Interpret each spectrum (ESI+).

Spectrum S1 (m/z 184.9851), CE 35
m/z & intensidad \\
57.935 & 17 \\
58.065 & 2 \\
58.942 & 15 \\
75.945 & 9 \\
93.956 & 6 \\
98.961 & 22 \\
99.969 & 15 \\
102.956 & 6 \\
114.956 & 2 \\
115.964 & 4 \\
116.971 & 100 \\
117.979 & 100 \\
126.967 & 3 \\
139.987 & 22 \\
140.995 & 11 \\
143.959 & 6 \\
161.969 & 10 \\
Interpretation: Likely inorganic or metal-containing ion. Estimated probability 0.80. Elutes at 7.6 min.

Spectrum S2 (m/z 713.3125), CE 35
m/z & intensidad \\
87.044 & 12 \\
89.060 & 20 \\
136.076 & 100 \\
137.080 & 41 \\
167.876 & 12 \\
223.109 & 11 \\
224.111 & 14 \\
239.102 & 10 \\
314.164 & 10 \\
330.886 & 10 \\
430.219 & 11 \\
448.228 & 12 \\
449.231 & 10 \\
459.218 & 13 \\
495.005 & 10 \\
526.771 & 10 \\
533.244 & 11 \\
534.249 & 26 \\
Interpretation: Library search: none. No confident formula. Elutes at 7.6 min.

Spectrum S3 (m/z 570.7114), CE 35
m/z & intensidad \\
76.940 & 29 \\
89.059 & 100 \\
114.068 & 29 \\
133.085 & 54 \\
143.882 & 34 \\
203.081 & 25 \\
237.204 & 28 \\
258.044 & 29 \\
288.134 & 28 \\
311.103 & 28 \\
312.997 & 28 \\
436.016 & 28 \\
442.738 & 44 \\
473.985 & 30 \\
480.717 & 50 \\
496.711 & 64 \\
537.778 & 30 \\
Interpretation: Likely inorganic or metal-containing ion. A better scan would help confirm this. Estimated probability 0.78. Elutes at 7.6 min.

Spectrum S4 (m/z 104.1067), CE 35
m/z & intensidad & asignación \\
58.065 & 17 & C3H8N+ loss of C2H6O \\
59.073 & 4 &  \\
60.080 & 52 & C3H10N+ loss of C2H4O \\
74.961 & 2 &  \\
78.112 & 2 &  \\
87.063 & 2 &  \\
93.993 & 2 &  \\
104.107 & 100 & precursor \\
Interpretation: [M]+ of C5H14NO; best candidate, uncertain: Choline, C[N+](C)(C)CCO. Estimated probability 0.58. Elutes at 7.6 min.
Structure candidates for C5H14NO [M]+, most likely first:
  Choline, C[N+](C)(C)CCO: 0.58
  none of these: 0.42

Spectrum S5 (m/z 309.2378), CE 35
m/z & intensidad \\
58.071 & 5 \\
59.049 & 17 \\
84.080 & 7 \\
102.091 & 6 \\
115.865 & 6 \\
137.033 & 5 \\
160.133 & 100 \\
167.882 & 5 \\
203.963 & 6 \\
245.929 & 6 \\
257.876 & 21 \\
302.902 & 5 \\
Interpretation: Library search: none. Tentative formulas, best first: C14H33N2O5+, score 0.62. If C14H33N2O5+: main product ions: 160.133 C8H18NO2+, 102.091 C5H12NO+, 84.080 C5H10N+, 59.049 C3H7O+. Elutes at 7.6 min.

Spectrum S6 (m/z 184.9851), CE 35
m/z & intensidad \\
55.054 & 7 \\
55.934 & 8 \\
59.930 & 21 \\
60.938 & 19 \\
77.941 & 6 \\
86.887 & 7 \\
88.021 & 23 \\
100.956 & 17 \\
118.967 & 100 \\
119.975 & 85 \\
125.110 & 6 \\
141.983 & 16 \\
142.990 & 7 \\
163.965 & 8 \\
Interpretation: Likely inorganic or metal-containing ion. Estimated probability 0.80. Elutes at 7.6 min.

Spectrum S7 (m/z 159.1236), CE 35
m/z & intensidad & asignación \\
55.054 & 18 & C4H7+ loss of C2H8N4O \\
55.934 & 26 &  \\
57.044 & 26 & C2H5N2+ loss of C4H10N2O \\
58.065 & 18 & C3H8N+ loss of C3H7N3O \\
59.984 & 19 &  \\
100.075 & 100 & C5H10NO+ loss of CH5N3 \\
113.107 & 28 &  \\
125.974 & 18 &  \\
126.074 & 18 &  \\
129.858 & 17 &  \\
159.124 & 36 & precursor \\
Interpretation: Tentative composition C6H15N4O+. Estimated probability 0.51. Elutes at 7.6 min.
Structure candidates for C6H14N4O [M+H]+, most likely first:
  N-[2-(diaminomethylideneamino)ethyl]-N-methylacetamide, CC(=O)N(C)CCN=C(N)N: 0.20
  2-[(4S)-4-amino-5-oxopentyl]guanidine, N=C(N)NCCCC(N)C=O: 0.05
  3-[2-[(2-methylhydrazinyl)diazenyl]ethoxy]prop-1-ene, C=CCOCCN=NNNC: 0.04
  none of these: 0.71

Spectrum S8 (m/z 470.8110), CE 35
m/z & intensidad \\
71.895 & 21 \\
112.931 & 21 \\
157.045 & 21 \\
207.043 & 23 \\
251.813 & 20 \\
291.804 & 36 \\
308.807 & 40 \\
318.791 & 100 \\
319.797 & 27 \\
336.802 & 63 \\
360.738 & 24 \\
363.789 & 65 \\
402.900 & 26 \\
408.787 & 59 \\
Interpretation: Likely inorganic or metal-containing ion. Estimated probability 0.65. Elutes at 7.6 min.

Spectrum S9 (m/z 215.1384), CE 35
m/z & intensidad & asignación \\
52.979 & 7 &  \\
70.065 & 100 & C4H8N+ loss of C6H11NO3 \\
74.096 & 10 & C4H12N+ loss of C6H7NO3 \\
163.085 & 8 & C9H11N2O+ loss of CH8O2 \\
210.876 & 9 &  \\
215.139 & 14 & precursor \\
Interpretation: Likely formula C10H18N2O3 ([M+H]+, ion C10H19N2O3+). Estimated probability 0.72. Elutes at 7.6 min.
Structure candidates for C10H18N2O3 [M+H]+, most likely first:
  H-Pro-Val-OH, CC(C)C(NC(=O)C1CCCN1)C(=O)O: 0.30
  none of these: 0.70

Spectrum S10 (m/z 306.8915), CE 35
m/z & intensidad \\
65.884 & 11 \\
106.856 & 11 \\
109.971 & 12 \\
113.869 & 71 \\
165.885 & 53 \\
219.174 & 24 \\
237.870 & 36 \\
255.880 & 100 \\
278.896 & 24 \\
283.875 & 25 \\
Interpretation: Likely inorganic or metal-containing ion. Estimated probability 0.80. Elutes at 7.6 min.

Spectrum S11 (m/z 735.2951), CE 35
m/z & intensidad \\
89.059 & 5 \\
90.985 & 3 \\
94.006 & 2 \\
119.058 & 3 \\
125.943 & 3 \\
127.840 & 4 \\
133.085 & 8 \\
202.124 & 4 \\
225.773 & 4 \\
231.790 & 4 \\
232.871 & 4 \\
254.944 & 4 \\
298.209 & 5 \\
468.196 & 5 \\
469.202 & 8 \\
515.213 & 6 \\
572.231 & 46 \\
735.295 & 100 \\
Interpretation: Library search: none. No confident formula. Elutes at 7.6 min.

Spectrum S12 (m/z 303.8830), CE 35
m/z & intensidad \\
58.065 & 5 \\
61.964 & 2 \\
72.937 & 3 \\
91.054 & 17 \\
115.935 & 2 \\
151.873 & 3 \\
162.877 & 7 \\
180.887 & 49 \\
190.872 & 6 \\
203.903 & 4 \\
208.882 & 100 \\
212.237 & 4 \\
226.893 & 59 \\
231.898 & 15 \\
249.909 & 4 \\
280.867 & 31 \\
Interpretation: Likely inorganic or metal-containing ion. Estimated probability 0.80. Elutes at 7.6 min.

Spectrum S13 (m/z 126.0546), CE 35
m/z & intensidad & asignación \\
53.038 & 9 & C4H5+ loss of C2H3NO2 \\
53.040 & 2 &  \\
54.034 & 3 & C3H4N+ loss of C3H4O2 \\
55.054 & 2 & C4H7+ loss of C2HNO2 \\
56.049 & 5 & C3H6N+ loss of C3H2O2 \\
56.964 & 7 &  \\
68.997 & 2 & C3HO2+ loss of C3H7N \\
70.065 & 2 & C4H8N+ loss of C2O2 \\
71.012 & 7 & C3H3O2+ loss of C3H5N \\
80.049 & 7 & C5H6N+ loss of CH2O2 \\
81.033 & 7 & C5H5O+ loss of CH3NO \\
84.959 & 13 &  \\
102.970 & 2 &  \\
108.044 & 6 & C6H6NO+ loss of H2O \\
126.054 & 100 & precursor \\
Interpretation: Likely formula C6H7NO2 ([M+H]+, ion C6H8NO2+). Estimated probability 0.77. Elutes at 7.6 min.
Structure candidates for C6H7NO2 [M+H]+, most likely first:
  2-methyl-4H-1,4-oxazepin-5-one, CC1=CNC(=O)C=CO1: 0.05
  5-hydroxy-2-methyl-3H-pyridin-4-one, CC1=NC=C(O)C(=O)C1: 0.04
  5-hydroxy-6-methyl-3H-pyridin-4-one, CC1=C(O)C(=O)CC=N1: 0.03
  none of these: 0.88

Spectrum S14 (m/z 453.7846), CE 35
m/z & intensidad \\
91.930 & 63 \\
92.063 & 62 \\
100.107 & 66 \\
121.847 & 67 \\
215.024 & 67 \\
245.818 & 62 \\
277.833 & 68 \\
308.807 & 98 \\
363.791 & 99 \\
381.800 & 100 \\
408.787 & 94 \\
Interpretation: Likely inorganic or metal-containing ion. Estimated probability 0.65. Elutes at 7.6 min.

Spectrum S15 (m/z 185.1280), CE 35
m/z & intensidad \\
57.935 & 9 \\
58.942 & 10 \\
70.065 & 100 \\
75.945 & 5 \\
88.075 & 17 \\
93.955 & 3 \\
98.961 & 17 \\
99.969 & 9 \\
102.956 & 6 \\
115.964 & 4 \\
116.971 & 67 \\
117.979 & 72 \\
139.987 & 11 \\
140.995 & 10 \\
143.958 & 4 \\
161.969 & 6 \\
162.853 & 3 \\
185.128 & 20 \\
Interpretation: Likely formula C9H16N2O2 ([M+H]+, ion C9H17N2O2+). Much of the strong signal is not assigned to this ion. The spectrum may be mixed. Elutes at 7.6 min.

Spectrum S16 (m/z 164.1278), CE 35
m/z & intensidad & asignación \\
53.030 & 3 &  \\
56.049 & 3 & C3H6N+ loss of C4H12O3 \\
58.007 & 3 &  \\
58.065 & 30 & C3H8N+ loss of C4H10O3 \\
80.888 & 3 &  \\
80.917 & 3 &  \\
85.093 & 3 &  \\
88.075 & 11 & C4H10NO+ loss of C3H8O2 \\
102.091 & 29 & C5H12NO+ loss of C2H6O2 \\
108.138 & 3 &  \\
120.101 & 31 & C5H14NO2+ loss of C2H4O \\
155.983 & 3 &  \\
164.128 & 100 & precursor \\
Interpretation: [M]+ of C7H18NO3, probably tris(2-hydroxyethyl)-methylazanium, C[N+](CCO)(CCO)CCO. Class: Organonitrogen compounds. Estimated probability 0.74. Elutes at 7.7 min.
Structure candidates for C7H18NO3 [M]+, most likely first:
  tris(2-hydroxyethyl)-methylazanium, C[N+](CCO)(CCO)CCO: 0.74
  none of these: 0.26

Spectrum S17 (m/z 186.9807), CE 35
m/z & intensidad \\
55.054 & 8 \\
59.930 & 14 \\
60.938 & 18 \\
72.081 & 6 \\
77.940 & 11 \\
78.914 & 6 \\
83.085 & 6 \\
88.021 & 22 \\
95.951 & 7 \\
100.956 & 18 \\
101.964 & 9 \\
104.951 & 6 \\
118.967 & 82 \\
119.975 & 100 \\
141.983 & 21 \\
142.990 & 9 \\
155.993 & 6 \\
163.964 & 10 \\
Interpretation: Likely inorganic or metal-containing ion. Estimated probability 0.80. Elutes at 7.7 min.

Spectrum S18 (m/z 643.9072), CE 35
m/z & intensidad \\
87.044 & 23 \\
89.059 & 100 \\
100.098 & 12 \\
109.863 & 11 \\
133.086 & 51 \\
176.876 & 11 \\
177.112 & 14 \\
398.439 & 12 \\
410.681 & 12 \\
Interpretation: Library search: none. No confident formula. The spectrum may be mixed. Elutes at 7.7 min.

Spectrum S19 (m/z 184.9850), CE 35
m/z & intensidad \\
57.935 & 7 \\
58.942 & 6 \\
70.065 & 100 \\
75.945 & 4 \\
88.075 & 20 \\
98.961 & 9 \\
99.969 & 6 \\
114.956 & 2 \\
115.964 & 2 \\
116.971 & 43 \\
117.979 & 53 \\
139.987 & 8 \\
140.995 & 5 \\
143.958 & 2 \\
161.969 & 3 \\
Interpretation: Likely inorganic or metal-containing ion. Estimated probability 0.80. The spectrum may be mixed. Elutes at 7.7 min.

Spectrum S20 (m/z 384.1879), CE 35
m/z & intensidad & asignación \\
70.065 & 100 & C4H8N+ \\
114.055 & 10 & C5H8NO2+ \\
117.090 & 5 & C6H13O2+ \\
141.102 & 6 & C7H13N2O+ \\
142.049 & 9 & C6H8NO3+ \\
169.097 & 6 & C8H13N2O2+ \\
171.076 & 5 & C7H11N2O3+ \\
181.060 & 10 & C8H9N2O3+ \\
186.123 & 12 & C8H16N3O2+ loss of C8H10N2O4 \\
199.071 & 7 & C8H11N2O4+ loss of C8H15N3O2 \\
244.756 & 2 &  \\
256.039 & 2 &  \\
268.128 & 9 & C12H18N3O4+ loss of C4H8N2O2 \\
296.123 & 58 & C13H18N3O5+ loss of C3H8N2O \\
330.941 & 2 &  \\
339.165 & 5 & C15H23N4O5+ loss of CH3NO \\
366.177 & 9 &  \\
367.161 & 10 &  \\
Interpretation: Likely formula C16H25N5O6 ([M+H]+, ion C16H26N5O6+). Estimated probability 0.82. Elutes at 7.7 min.
Structure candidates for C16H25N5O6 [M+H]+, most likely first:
  CC(NC(=O)C1CCCN1C(=O)CNC(=O)C1CC(O)CN1C=O)C(N)=O (in silico): 0.19
  none of these: 0.81

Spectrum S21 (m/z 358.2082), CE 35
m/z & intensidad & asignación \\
70.065 & 83 & C4H8N+ \\
86.060 & 12 & C4H8NO+ \\
114.054 & 14 & C5H8NO2+ \\
115.086 & 100 & C5H11N2O+ \\
142.049 & 19 & C6H8NO3+ \\
181.060 & 9 & C8H9N2O3+ loss of C7H19N3O2 \\
199.070 & 8 & C8H11N2O4+ loss of C7H17N3O \\
268.128 & 11 & C12H18N3O4+ loss of C3H10N2O \\
294.770 & 6 &  \\
295.139 & 41 & C13H19N4O4+ loss of C2H9NO \\
296.123 & 24 &  \\
301.182 & 8 &  \\
313.150 & 31 & C13H21N4O5+ loss of C2H7N \\
Interpretation: Tentative composition C15H28N5O5+. A better scan would help confirm this. Estimated probability 0.70. Elutes at 7.7 min.

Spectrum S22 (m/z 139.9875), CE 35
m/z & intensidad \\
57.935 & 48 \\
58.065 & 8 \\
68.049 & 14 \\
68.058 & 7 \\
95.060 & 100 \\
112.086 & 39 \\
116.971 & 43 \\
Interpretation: Likely inorganic or metal-containing ion. A better scan would help confirm this. Estimated probability 0.78. Elutes at 7.7 min.

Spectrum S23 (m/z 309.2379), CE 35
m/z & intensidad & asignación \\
59.049 & 19 & C3H7O+ \\
84.080 & 6 & C5H10N+ \\
106.913 & 5 &  \\
108.110 & 5 &  \\
160.133 & 100 & C8H18NO2+ loss of C6H15NO3 \\
167.881 & 8 &  \\
235.919 & 6 &  \\
257.876 & 19 &  \\
262.853 & 5 &  \\
Interpretation: Tentative composition C14H33N2O5+. Estimated probability 0.67. Elutes at 7.7 min.
Structure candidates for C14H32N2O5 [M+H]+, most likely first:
  CC(O)CN(CCN(CC(C)O)CC(O)CO)CC(C)O (in silico): 0.11
  CC(O)CN(CC[N+]([O-])(CC(C)O)CC(C)O)CC(C)O (in silico): 0.03
  none of these: 0.86

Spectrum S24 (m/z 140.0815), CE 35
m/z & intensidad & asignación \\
57.934 & 50 &  \\
68.049 & 11 & C4H6N+ loss of C2H4N2O \\
68.073 & 8 &  \\
83.060 & 8 & C4H7N2+ loss of C2H3NO \\
92.014 & 8 &  \\
95.060 & 100 & C5H7N2+ loss of CH3NO \\
105.880 & 7 &  \\
106.111 & 7 &  \\
109.842 & 7 &  \\
112.086 & 38 & C5H10N3+ loss of CO \\
116.971 & 57 &  \\
Interpretation: Likely formula C6H9N3O ([M+H]+, ion C6H10N3O+). Estimated probability 0.75. The spectrum may be mixed. Elutes at 7.7 min.
Structure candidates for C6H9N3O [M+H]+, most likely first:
  N-[2-(1H-imidazol-5-yl)ethyl]formamide, O=CNCCc1cnc[nH]1: 0.35
  none of these: 0.65

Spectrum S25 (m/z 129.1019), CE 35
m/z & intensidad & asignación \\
70.065 & 100 & C4H8N+ loss of C2H5NO \\
70.998 & 9 &  \\
101.101 & 6 &  \\
129.102 & 19 & precursor \\
Interpretation: Likely formula C6H12N2O ([M+H]+, ion C6H13N2O+). Estimated probability 0.74. Elutes at 7.7 min.

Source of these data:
Organism: Homo sapiens
Instrument: Obitrap ID-X Tribrid
Method: HILIC, positive ESI, metabolomics
Decomposition stage: Fresh
Material: tibial bone
Time: 2-10 days (fresh, pre-placement)
Clinical group: deceased body donor
Project: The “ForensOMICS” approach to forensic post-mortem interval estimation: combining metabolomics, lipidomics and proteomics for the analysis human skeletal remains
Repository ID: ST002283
